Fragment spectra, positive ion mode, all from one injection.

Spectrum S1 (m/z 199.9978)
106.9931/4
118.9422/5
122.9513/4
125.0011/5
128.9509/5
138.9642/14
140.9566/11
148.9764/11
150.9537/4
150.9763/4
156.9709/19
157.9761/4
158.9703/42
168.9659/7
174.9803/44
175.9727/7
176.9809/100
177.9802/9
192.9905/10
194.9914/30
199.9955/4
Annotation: Likely inorganic or metal-containing ion. RT 3 s.

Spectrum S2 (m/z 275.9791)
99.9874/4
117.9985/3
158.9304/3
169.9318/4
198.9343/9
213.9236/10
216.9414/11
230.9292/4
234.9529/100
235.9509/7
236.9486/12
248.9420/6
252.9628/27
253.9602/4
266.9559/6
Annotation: Likely inorganic or metal-containing ion. RT 5 s.

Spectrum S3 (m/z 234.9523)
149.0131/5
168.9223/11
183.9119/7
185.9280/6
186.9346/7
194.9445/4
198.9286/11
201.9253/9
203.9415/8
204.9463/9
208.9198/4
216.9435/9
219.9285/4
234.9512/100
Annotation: Likely inorganic or metal-containing ion. A better scan would help confirm this. RT 6 s.

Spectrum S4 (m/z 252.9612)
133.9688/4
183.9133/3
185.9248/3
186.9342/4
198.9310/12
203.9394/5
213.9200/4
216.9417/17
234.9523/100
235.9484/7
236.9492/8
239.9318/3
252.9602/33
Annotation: Likely inorganic or metal-containing ion. RT 11 s.

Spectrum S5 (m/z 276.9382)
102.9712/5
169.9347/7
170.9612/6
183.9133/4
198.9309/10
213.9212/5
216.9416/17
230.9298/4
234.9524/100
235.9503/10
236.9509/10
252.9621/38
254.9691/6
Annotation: Likely inorganic or metal-containing ion. RT 15 s.

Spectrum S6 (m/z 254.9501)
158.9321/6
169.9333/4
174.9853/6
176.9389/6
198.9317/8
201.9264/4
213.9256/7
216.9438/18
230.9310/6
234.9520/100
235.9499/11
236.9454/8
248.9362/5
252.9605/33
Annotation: Likely inorganic or metal-containing ion. RT 16 s.

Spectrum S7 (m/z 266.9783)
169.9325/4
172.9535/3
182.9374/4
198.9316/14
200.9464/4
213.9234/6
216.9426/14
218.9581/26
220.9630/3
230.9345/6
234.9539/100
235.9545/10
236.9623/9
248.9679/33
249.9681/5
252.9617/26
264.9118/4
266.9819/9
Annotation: Likely inorganic or metal-containing ion. RT 20 s.

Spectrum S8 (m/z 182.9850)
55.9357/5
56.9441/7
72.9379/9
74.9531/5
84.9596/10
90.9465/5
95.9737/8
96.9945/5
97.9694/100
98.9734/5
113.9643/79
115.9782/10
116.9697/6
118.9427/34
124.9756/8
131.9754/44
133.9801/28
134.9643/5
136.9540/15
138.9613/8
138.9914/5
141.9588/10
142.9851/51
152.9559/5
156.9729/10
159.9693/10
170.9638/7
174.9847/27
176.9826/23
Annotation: Likely inorganic or metal-containing ion. RT 25 s.

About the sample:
Sample origin: Mus musculus
Instrument: maXis
Preparation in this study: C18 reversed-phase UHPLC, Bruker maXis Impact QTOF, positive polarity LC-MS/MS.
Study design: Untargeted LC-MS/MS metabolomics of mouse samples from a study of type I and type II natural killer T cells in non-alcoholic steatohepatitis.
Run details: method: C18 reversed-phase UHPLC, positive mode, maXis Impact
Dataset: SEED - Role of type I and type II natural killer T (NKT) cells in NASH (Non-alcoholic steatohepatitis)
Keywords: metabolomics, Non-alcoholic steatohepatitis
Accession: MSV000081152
